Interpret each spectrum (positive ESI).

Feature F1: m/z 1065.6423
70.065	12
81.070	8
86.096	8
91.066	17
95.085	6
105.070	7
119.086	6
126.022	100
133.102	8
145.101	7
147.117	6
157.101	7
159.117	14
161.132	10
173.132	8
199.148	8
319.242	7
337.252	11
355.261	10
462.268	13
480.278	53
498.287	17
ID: Fragments with one fitting formula: 173.132 C13H17+, 161.132 C12H17+, 159.117 C12H15+, 157.101 C12H13+, 147.117 C11H15+, 145.101 C11H13+, 133.102 C10H13+, 119.086 C9H11+, 105.070 C8H9+, 95.085 C7H11+, 86.096 C5H12N+, 81.070 C6H9+, 70.065 C4H8N+. No formula scored well. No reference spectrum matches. RT = 309 s

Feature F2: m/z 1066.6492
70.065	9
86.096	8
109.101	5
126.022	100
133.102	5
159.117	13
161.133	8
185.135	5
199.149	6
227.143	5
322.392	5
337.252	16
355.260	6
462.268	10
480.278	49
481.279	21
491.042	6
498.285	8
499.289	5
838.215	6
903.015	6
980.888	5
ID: Fragments with one fitting formula: 161.133 C12H17+, 159.117 C12H15+, 86.096 C5H12N+, 70.065 C4H8N+. No formula scored well. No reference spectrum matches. RT = 309 s

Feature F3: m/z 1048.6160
81.070	9	C6H9+
85.065	5	C5H9O+
93.070	5	C7H9+
105.070	10	C8H9+
107.086	7	C8H11+
108.011	6	C2H6NO2S+
119.085	8	C9H11+
126.022	100	C2H8NO3S+
131.086	5	C10H11+
133.101	8	C10H13+
135.117	6	C10H15+
145.101	10	C11H13+
147.117	8	C11H15+
159.117	15	C12H15+
161.133	9	C12H17+
175.148	5	C13H19+
199.148	6	C15H19+
337.253	15
355.260	8
462.267	20	C26H40NO4S+
480.278	72	C26H42NO5S+
498.288	13	C26H44NO6S+
ID: Likely Taurocholic acid, CC(CCC(=O)NCCS(=O)(=O)O)C1CCC2C3C(O)CC4CC(O)CCC4(C)C3CC(O)C12C or a close isomer (C26H45NO7S, [2M+NH4]+). Likely class: Steroids and steroid derivatives. Another ion of the same compound would help confirm this. Estimated probability 0.72. RT = 310 s

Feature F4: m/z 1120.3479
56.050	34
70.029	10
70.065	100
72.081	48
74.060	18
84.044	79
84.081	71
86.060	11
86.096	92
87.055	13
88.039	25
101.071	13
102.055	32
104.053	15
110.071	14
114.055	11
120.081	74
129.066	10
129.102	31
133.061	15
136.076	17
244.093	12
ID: Fragments with one fitting formula: 136.076 C8H10NO+, 129.102 C6H13N2O+, 129.066 C5H9N2O2+, 120.081 C8H10N+, 114.055 C5H8NO2+, 110.071 C5H8N3+, 102.055 C4H8NO2+, 101.071 C4H9N2O+, 88.039 C3H6NO2+, 87.055 C3H7N2O+, 86.096 C5H12N+, 86.060 C4H8NO+, 84.081 C5H10N+, 84.044 C4H6NO+, 74.060 C3H8NO+, 72.081 C4H10N+, 70.065 C4H8N+, 70.029 C3H4NO+, 56.050 C3H6N+. Often a marker: 136.076 (tyrosine immonium), 120.081 (phenylalanine immonium), 86.096 (leucine or isoleucine immonium); isomers are possible. No formula scored well. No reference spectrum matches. RT = 311 s

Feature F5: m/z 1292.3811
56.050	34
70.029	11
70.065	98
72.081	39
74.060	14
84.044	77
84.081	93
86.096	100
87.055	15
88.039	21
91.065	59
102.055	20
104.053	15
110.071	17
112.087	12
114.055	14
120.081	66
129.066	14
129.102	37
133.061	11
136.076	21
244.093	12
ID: Fragments with one fitting formula: 136.076 C8H10NO+, 129.102 C6H13N2O+, 129.066 C5H9N2O2+, 120.081 C8H10N+, 114.055 C5H8NO2+, 112.087 C5H10N3+, 110.071 C5H8N3+, 102.055 C4H8NO2+, 88.039 C3H6NO2+, 87.055 C3H7N2O+, 86.096 C5H12N+, 84.081 C5H10N+, 84.044 C4H6NO+, 74.060 C3H8NO+, 72.081 C4H10N+, 70.065 C4H8N+, 70.029 C3H4NO+, 56.050 C3H6N+. Often a marker: 136.076 (tyrosine immonium), 120.081 (phenylalanine immonium), 110.071 (histidine immonium); isomers are possible. No formula scored well. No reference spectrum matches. RT = 312 s

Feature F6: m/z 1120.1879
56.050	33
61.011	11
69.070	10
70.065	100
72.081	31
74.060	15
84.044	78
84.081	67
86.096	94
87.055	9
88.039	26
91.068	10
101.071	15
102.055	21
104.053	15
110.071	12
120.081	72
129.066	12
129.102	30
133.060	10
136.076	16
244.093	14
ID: Fragments with one fitting formula: 136.076 C8H10NO+, 129.102 C6H13N2O+, 129.066 C5H9N2O2+, 120.081 C8H10N+, 110.071 C5H8N3+, 102.055 C4H8NO2+, 101.071 C4H9N2O+, 88.039 C3H6NO2+, 87.055 C3H7N2O+, 86.096 C5H12N+, 84.081 C5H10N+, 84.044 C4H6NO+, 74.060 C3H8NO+, 72.081 C4H10N+, 70.065 C4H8N+, 69.070 C5H9+, 56.050 C3H6N+. Often a marker: 136.076 (tyrosine immonium), 120.081 (phenylalanine immonium), 86.096 (leucine or isoleucine immonium); isomers are possible. No formula scored well. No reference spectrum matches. RT = 312 s

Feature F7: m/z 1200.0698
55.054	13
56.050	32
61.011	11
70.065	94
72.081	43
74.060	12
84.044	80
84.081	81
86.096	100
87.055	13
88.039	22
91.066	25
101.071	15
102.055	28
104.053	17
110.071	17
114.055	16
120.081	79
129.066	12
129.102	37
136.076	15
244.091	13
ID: Fragments with one fitting formula: 136.076 C8H10NO+, 129.102 C6H13N2O+, 129.066 C5H9N2O2+, 120.081 C8H10N+, 114.055 C5H8NO2+, 110.071 C5H8N3+, 102.055 C4H8NO2+, 101.071 C4H9N2O+, 88.039 C3H6NO2+, 87.055 C3H7N2O+, 86.096 C5H12N+, 84.081 C5H10N+, 84.044 C4H6NO+, 74.060 C3H8NO+, 72.081 C4H10N+, 70.065 C4H8N+, 56.050 C3H6N+, 55.054 C4H7+. Often a marker: 136.076 (tyrosine immonium), 120.081 (phenylalanine immonium), 110.071 (histidine immonium); isomers are possible. No formula scored well. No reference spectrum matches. RT = 312 s

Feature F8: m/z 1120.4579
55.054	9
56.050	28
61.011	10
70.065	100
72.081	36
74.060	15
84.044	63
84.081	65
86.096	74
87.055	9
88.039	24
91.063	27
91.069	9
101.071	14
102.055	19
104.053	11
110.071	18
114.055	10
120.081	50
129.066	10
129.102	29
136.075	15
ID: Fragments with one fitting formula: 136.075 C8H10NO+, 129.102 C6H13N2O+, 129.066 C5H9N2O2+, 120.081 C8H10N+, 114.055 C5H8NO2+, 110.071 C5H8N3+, 102.055 C4H8NO2+, 101.071 C4H9N2O+, 88.039 C3H6NO2+, 87.055 C3H7N2O+, 86.096 C5H12N+, 84.081 C5H10N+, 84.044 C4H6NO+, 74.060 C3H8NO+, 72.081 C4H10N+, 70.065 C4H8N+, 56.050 C3H6N+, 55.054 C4H7+. Often a marker: 136.075 (tyrosine immonium), 120.081 (phenylalanine immonium), 110.071 (histidine immonium); isomers are possible. No formula scored well. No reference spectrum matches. RT = 313 s

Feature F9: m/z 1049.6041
55.055	12	C4H7+
56.050	16	C3H6N+
70.065	54	C4H8N+
72.081	25	C4H10N+
84.044	36	C4H6NO+
84.081	52	C5H10N+
86.096	40	C5H12N+
91.054	17	C7H7+
102.055	12	C4H8NO2+
105.070	12	C8H9+
108.012	8	C2H6NO2S+
120.081	31	C8H10N+
126.022	100	C2H8NO3S+
129.102	23	C6H13N2O+
136.075	8	C8H10NO+
147.117	8	C11H15+
462.267	21	C26H40NO4S+
463.267	11
480.278	78
481.282	41
498.295	11
499.293	9
ID: Best ion formula, uncertain: C52H93N2O15S2+. Another ion of the same compound would help confirm this. Estimated probability 0.77. RT = 313 s

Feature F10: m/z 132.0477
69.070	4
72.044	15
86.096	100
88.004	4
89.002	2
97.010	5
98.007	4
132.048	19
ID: Best ion formula, uncertain: C5H10NOS+. May be an in-source fragment. Some main peaks are unassigned, so the spectrum may be mixed. RT = 313 s

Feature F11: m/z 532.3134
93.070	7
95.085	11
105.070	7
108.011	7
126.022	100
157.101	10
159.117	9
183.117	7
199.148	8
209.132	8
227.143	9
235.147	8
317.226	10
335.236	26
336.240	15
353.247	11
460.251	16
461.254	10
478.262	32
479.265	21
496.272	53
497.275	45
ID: C26H47N2O7S+; most likely C26H43NO7S as [M+NH4]+. No structure assigned. Likely class: Steroids and steroid derivatives. The selected precursor is its M+1 isotope peak. Estimated probability 0.90. RT = 313 s

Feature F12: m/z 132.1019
69.070	4	C5H9+ (loss of CH5NO2)
72.044	10	C3H6NO+ (loss of C3H8O)
86.096	100	C5H12N+ (loss of CH2O2)
88.004	5
89.002	2
91.065	3
97.010	7
98.007	4
ID: Tentatively Leucine, CC(C)CC(N)C(=O)O or a related isomer (C6H13NO2, [M+H]+). Likely class: Carboxylic acids and derivatives. Estimated probability 0.68. RT = 314 s.
Structure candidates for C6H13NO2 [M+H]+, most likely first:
Leucine, CC(C)CC(N)C(=O)O, p=0.68
Isoleucine, CCC(C)C(N)C(=O)O, p=0.04
not listed, p=0.28

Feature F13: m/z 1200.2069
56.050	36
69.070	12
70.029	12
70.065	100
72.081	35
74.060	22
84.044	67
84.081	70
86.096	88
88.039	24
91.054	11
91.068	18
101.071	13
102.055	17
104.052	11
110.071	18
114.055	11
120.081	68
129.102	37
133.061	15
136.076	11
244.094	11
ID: Fragments with one fitting formula: 136.076 C8H10NO+, 129.102 C6H13N2O+, 120.081 C8H10N+, 114.055 C5H8NO2+, 110.071 C5H8N3+, 102.055 C4H8NO2+, 101.071 C4H9N2O+, 91.054 C7H7+, 88.039 C3H6NO2+, 86.096 C5H12N+, 84.081 C5H10N+, 84.044 C4H6NO+, 74.060 C3H8NO+, 72.081 C4H10N+, 70.065 C4H8N+, 70.029 C3H4NO+, 69.070 C5H9+, 56.050 C3H6N+. Often a marker: 120.081 (phenylalanine immonium), 110.071 (histidine immonium), 86.096 (leucine or isoleucine immonium); isomers are possible. No formula scored well. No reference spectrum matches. RT = 314 s

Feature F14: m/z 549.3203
79.054	10	C6H7+
81.070	12	C6H9+
91.066	25
95.086	9	C7H11+
105.070	12	C8H9+
108.011	9	C2H6NO2S+
119.085	12	C9H11+
126.022	69	C2H8NO3S+
131.086	11	C10H11+
145.101	11	C11H13+
147.117	9	C11H15+
159.117	13	C12H15+
171.116	12	C13H15+
197.132	13	C15H17+
199.148	19	C15H19+
253.194	14
307.242	15
335.239	12	C21H35OS+
460.253	9
478.262	100	C26H40NO5S+ (loss of H9NO3)
496.272	23	C26H42NO6S+ (loss of 2 H2O + NH3)
514.279	9
ID: Tentatively CC(CC(O)C(=O)NCCS(=O)(=O)O)C1CCC2C3C(O)CC4CC(O)CCC4(C)C3CC(O)C12C or a related isomer (C26H45NO8S, [M+NH4]+). Likely class: Steroids and steroid derivatives. Estimated probability 0.51. RT = 315 s.
Structure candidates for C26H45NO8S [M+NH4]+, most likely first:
CC(CC(O)C(=O)NCCS(=O)(=O)O)C1CCC2C3C(O)CC4CC(O)CCC4(C)C3CC(O)C12C, p=0.25
CC(CC(O)C(=O)NCCS(=O)(=O)O)C1CC(O)C2C3C(O)CC4CC(O)CCC4(C)C3CCC12C, p=0.07
not listed, p=0.68

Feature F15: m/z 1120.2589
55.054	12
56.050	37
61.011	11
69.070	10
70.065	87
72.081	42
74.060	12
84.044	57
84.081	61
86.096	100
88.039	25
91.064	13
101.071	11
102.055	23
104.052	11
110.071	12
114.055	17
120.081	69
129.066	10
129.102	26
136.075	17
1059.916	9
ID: Fragments with one fitting formula: 136.075 C8H10NO+, 129.102 C6H13N2O+, 129.066 C5H9N2O2+, 120.081 C8H10N+, 114.055 C5H8NO2+, 110.071 C5H8N3+, 102.055 C4H8NO2+, 101.071 C4H9N2O+, 88.039 C3H6NO2+, 86.096 C5H12N+, 84.081 C5H10N+, 84.044 C4H6NO+, 74.060 C3H8NO+, 72.081 C4H10N+, 70.065 C4H8N+, 69.070 C5H9+, 56.050 C3H6N+, 55.054 C4H7+. Often a marker: 136.075 (tyrosine immonium), 120.081 (phenylalanine immonium), 86.096 (leucine or isoleucine immonium); isomers are possible. No formula scored well. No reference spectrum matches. RT = 317 s

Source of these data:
Species: Mus musculus
Mass spectrometer: Q Exactive
Material: jejunum
Genotype: wild type
Extract: 70% methanol
Project: BAAT knockout mouse metabolome
